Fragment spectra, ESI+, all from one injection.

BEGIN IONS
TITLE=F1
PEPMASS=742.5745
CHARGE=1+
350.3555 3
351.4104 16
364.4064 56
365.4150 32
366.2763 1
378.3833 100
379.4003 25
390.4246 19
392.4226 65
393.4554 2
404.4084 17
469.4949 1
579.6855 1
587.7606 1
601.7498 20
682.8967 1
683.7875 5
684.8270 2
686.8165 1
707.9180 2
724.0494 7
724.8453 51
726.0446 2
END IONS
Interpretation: A weak lead: PC 34:1, C42H82NO8P, [M+H-H2O]+. Estimated probability 0.60. RT 3645 s.
Peak formulas, by exact mass: 392.4226 = C27H54N+; 365.4150 = C26H53+

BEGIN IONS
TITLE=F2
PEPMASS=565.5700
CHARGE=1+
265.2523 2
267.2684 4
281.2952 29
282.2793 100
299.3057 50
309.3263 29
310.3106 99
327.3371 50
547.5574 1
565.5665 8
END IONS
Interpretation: Likely N-[2-(hexadecanoylamino)ethyl]octadecanamide, CCCCCCCCCCCCCCCCCC(=O)NCCNC(=O)CCCCCCCCCCCCCCC or a close isomer (C36H72N2O2, [M+H]+). Likely class: Fatty Acyls. Estimated probability 0.73. RT 3654 s.
Possible structures for C36H72N2O2 [M+H]+ (probability): 73% N-[2-(hexadecanoylamino)ethyl]octadecanamide, CCCCCCCCCCCCCCCCCC(=O)NCCNC(=O)CCCCCCCCCCCCCCC; 27% not listed
Peak formulas, by exact mass: 565.5665 = C36H73N2O2+ precursor; 327.3371 = C20H43N2O+; 310.3106 = C20H40NO+; 309.3263 = C20H41N2+; 299.3057 = C18H39N2O+; 282.2793 = C18H36NO+; 281.2952 = C18H37N2+

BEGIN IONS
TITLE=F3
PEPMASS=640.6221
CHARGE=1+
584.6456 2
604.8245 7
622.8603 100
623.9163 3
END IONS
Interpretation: Tentative composition C40H82NO4+. Some main peaks are unassigned, so the spectrum may be mixed. RT 3643 s.

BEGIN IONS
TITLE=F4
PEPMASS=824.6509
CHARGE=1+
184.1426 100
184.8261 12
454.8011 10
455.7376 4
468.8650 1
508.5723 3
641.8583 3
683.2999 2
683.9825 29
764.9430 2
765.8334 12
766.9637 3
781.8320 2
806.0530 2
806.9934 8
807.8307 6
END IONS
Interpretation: Tentative composition C48H91NO7P+. A better scan would help confirm this. RT 3639 s.

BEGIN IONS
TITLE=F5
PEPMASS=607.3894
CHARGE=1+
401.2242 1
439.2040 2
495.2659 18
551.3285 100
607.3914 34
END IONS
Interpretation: Ion C38H56O4P+, likely [M+H]+ of C38H55O4P; structure open. A better scan would help confirm this. Estimated probability 0.75. RT 3652 s.
Possible structures for C38H55O4P [M+H]+ (probability): 11% CC(C)(C)c1ccc(OP(=O)(Oc2ccc(C(C)(C)C)cc2C(C)(C)C)Oc2ccc(C(C)(C)C)cc2C(C)(C)C)cc1 (in silico); 5% (2-tert-butylphenyl) bis(2,4-ditert-butylphenyl) phosphate, CC(C)(C)c1ccc(OP(=O)(Oc2ccccc2C(C)(C)C)Oc2ccc(C(C)(C)C)cc2C(C)(C)C)c(C(C)(C)C)c1; 84% not listed
Peak formulas, by exact mass: 607.3914 = C38H56O4P+ precursor; 551.3285 = C34H48O4P+ (C4H8 lost); 495.2659 = C30H40O4P+

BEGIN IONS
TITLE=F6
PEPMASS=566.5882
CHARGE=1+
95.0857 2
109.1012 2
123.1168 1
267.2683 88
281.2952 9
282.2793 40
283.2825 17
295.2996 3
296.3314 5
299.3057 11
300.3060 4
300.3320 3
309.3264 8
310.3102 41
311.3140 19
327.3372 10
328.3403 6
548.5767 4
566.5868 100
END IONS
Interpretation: Ranked ion formulas (unconfirmed): C37H76NO2+ 0.75. The first would be C37H75NO2 as [M+H]+. Under C37H76NO2+: fragments: 548.5767 C37H74NO+, 310.3102 C20H40NO+, 296.3314 C20H42N+, 282.2793 C18H36NO+, 267.2683 C18H35O+. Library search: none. RT 3654 s.

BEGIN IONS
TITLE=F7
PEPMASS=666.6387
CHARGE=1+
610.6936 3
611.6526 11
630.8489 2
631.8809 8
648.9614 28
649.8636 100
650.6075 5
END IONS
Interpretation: Tentative composition C42H84NO4+. Some main peaks are unassigned, so the spectrum may be mixed. RT 3643 s.

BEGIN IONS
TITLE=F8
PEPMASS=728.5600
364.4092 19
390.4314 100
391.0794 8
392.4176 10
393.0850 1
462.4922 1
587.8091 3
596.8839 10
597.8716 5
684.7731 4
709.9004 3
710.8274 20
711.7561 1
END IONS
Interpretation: The ion is C41H79NO7P+. A better scan would help confirm this. Some main peaks are unassigned, so the spectrum may be mixed. RT 3659 s.

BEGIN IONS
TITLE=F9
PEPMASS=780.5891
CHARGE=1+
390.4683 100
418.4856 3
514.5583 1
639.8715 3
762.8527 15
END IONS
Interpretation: Tentative composition C45H83NO7P+. A better scan would help confirm this. Some main peaks are unassigned, so the spectrum may be mixed. RT 3637 s.

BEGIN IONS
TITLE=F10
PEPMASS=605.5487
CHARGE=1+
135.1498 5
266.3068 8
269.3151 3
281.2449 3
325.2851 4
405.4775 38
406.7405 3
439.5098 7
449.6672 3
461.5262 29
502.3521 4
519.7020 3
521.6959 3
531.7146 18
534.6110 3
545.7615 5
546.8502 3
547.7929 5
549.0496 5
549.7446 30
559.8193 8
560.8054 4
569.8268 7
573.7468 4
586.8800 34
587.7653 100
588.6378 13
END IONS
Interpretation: The ion is C39H73O4+. A better scan would help confirm this. RT 3634 s.

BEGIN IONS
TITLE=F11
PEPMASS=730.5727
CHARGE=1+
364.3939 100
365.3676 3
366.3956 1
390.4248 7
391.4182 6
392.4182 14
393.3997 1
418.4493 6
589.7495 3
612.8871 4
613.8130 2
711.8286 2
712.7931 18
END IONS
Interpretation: Tentative composition C41H81NO7P+. RT 3656 s.
Peak formulas, by exact mass: 364.3939 = C25H50N+

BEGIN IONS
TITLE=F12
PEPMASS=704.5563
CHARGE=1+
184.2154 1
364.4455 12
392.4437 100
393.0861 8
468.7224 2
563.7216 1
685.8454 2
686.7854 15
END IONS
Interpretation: The ion is C39H79NO7P+. A better scan would help confirm this. RT 3656 s.

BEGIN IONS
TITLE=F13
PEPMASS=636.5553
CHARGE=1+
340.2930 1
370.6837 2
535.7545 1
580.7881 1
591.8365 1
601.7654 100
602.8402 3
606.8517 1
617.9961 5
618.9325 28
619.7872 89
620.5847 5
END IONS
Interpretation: The ion is C39H74NO5+. A better scan would help confirm this. Some main peaks are unassigned, so the spectrum may be mixed. RT 3629 s.

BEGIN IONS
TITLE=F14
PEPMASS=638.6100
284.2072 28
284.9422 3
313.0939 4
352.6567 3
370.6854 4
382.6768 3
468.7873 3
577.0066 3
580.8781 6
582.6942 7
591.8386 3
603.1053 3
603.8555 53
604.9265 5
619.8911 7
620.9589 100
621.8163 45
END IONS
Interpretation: Tentative composition C40H80NO4+. A better scan would help confirm this. RT 3631 s.

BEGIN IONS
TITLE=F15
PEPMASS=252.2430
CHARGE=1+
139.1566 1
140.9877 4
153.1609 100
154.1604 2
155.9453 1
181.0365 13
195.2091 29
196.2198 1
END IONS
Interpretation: The ion is C15H30N3+. A better scan would help confirm this. Some main peaks are unassigned, so the spectrum may be mixed. RT 3642 s.

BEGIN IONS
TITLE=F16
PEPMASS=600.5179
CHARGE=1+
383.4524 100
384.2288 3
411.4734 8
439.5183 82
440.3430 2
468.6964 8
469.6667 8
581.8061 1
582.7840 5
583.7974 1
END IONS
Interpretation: The ion is C35H70NO6+. A better scan would help confirm this. RT 3633 s.

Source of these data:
Species: Homo sapiens
MS platform: LTQ Orbitrap Velos
Time: 12 h
Material: primary human airway epithelial cells
Method: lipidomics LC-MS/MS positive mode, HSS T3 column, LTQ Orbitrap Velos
Treatment: mock infection
Project: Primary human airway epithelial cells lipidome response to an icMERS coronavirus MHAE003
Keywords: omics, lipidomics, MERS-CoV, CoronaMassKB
